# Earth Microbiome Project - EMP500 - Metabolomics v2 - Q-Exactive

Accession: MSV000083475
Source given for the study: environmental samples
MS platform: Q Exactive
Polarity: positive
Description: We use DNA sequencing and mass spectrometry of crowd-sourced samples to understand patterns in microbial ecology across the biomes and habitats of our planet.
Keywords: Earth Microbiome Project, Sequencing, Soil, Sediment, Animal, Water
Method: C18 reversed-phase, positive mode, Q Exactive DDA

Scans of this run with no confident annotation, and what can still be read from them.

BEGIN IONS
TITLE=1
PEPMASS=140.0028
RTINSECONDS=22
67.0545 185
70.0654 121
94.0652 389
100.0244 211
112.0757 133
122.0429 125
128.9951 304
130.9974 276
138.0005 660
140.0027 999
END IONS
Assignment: No formula scored well. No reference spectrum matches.

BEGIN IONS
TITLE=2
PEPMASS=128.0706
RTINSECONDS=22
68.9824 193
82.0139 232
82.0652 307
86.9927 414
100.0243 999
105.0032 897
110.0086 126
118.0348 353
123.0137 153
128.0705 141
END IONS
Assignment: Losses from the precursor: CH2O2 to 82.0652. Ion formula probably C6H10NO2+. Much of the strong signal is not assigned to this ion.

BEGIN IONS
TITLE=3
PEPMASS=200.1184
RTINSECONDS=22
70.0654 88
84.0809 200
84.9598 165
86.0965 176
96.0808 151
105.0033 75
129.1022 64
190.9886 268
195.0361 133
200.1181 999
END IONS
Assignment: Fragments: 96.0808 C6H10N+, 84.0809 C5H10N+, 70.0654 C4H8N+. Ion formula probably C12H14N3+.

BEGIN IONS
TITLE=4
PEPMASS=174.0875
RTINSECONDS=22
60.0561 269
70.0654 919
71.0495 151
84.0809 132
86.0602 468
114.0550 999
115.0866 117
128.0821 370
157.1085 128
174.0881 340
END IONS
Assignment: Losses from the precursor: CH2O2 to 128.0821. Likely formula C6H11N3O3 ([M+H]+, ion C6H12N3O3+). Estimated probability 0.82.
Ranked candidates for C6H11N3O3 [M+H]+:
- 2-oxoarginine, N=C(N)NCCCC(=O)C(=O)O 0.53
- not listed 0.47

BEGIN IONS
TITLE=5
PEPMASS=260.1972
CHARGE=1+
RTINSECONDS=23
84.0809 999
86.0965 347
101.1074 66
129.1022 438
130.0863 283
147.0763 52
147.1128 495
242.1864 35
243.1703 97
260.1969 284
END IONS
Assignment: Fragments: 147.1128 C6H15N2O2+, 84.0809 C5H10N+. [M+H]+ of C12H25N3O3; a weak lead is H-Lys-Leu-OH, CC(C)CC(NC(=O)C(N)CCCCN)C(=O)O or something close to it. Class: Carboxylic acids and derivatives. Estimated probability 0.57.
Ranked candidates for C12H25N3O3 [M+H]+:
- H-Lys-Leu-OH, CC(C)CC(NC(=O)C(N)CCCCN)C(=O)O 0.57
- Lysyl-Isoleucine, CCC(C)C(NC(=O)C(N)CCCCN)C(=O)O 0.04
- not listed 0.39

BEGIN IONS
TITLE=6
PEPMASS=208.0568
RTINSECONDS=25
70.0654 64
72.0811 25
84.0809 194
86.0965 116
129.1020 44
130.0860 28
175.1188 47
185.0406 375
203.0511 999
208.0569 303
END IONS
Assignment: By mass alone: 84.0809 C5H10N+, 70.0654 C4H8N+. No formula scored well. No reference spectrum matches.

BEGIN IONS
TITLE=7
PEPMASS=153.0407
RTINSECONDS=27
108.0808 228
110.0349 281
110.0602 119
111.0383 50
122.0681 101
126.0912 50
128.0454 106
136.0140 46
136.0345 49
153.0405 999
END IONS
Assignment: Losses from the precursor: NH3 to 136.0140, HNCO to 110.0349. The ion is C5H5N4O2+.

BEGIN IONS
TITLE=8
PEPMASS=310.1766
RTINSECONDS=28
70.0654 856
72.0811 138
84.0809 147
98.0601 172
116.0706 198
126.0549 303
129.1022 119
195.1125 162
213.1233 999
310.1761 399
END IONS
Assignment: Fragments: 213.1233 C10H17N2O3+, 126.0549 C6H8NO2+, 116.0706 C5H10NO2+, 70.0654 C4H8N+. [M+H]+ of C15H23N3O4; probably Pro-Pro-Pro, O=C(O)C1CCCN1C(=O)C1CCCN1C(=O)C1CCCN1 or a near isomer. Class: Polypeptides. Estimated probability 0.76.
Ranked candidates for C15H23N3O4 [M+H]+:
- Pro-Pro-Pro, O=C(O)C1CCCN1C(=O)C1CCCN1C(=O)C1CCCN1 0.76
- not listed 0.24

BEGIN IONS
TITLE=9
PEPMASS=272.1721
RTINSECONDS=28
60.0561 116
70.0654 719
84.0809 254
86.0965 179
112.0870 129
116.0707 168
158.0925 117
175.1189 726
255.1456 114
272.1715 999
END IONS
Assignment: Losses from the precursor: NH3 to 255.1456. Likely formula C11H21N5O3 ([M+H]+, ion C11H22N5O3+). Class: Carboxylic acids and derivatives. This scan alone may not settle the call. Estimated probability 0.85.
Ranked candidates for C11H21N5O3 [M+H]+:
- NC(N)=NCCCC(N)C(=O)N1CCCC1C(=O)O 0.32
- Prolylarginine, N=C(N)NCCCC(NC(=O)C1CCCN1)C(=O)O 0.05
- not listed 0.63

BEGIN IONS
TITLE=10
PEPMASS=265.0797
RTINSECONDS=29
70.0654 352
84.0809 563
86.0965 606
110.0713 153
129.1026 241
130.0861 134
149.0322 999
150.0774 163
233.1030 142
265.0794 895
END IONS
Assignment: Main product ions: 149.0322 C5H6N2NaO2+, 86.0965 C5H12N+, 84.0809 C5H10N+. [M+Na]+ of C10H14N2O5; best candidate, uncertain: Thymidine, Cc1cn(C2CC(O)C(CO)O2)c(=O)[nH]c1=O. Class: Pyrimidine nucleosides. Estimated probability 0.59.
Ranked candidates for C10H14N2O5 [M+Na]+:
- Thymidine, Cc1cn(C2CC(O)C(CO)O2)c(=O)[nH]c1=O 0.59
- Cc1cn(C2OCC(O)C2CO)c(=O)nc1O 0.03
- not listed 0.38

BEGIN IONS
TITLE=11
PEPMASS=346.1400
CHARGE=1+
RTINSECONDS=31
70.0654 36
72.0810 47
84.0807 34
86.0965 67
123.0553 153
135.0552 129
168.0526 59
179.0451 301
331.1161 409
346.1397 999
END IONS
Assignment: Likely formula C17H19N3O5 ([M+H]+, ion C17H20N3O5+). This scan alone may not settle the call. Estimated probability 0.75.

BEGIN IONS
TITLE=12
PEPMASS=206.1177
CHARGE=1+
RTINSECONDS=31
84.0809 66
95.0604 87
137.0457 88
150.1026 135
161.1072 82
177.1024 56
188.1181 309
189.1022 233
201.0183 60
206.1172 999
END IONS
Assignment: Ion formula probably C12H16NO2+.

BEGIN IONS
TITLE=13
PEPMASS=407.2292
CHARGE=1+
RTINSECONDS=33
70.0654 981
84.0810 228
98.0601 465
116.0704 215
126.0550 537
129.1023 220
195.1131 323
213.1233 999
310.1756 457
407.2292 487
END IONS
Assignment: Fragment formulas: 213.1233 C10H17N2O3+, 126.0550 C6H8NO2+, 98.0601 C5H8NO+, 70.0654 C4H8N+. Likely formula C20H30N4O5 ([M+H]+, ion C20H31N4O5+). Estimated probability 0.90.
Ranked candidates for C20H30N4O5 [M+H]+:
- O=C(O)C1CCCN1C(=O)C1CCCN1C(=O)C1CCCN1C(=O)C1CCCN1 (in silico) 0.22
- not listed 0.78

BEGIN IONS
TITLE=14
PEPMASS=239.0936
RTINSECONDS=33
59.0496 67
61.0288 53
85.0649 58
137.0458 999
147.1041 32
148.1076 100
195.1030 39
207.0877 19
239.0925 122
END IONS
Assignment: By mass alone: 148.1076 C5H14N3O2+, 85.0649 C5H9O+, 61.0288 C2H5O2+, 59.0496 C3H7O+. Tentative formulas, best first: C10H12FN4O2+, score 0.25. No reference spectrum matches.

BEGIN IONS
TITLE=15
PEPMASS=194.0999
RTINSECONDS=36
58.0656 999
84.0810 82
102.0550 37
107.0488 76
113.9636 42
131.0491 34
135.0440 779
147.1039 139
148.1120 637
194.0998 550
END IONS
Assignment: By mass alone: 148.1120 C10H14N+, 84.0810 C5H10N+, 58.0656 C3H8N+. No formula scored well. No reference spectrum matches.
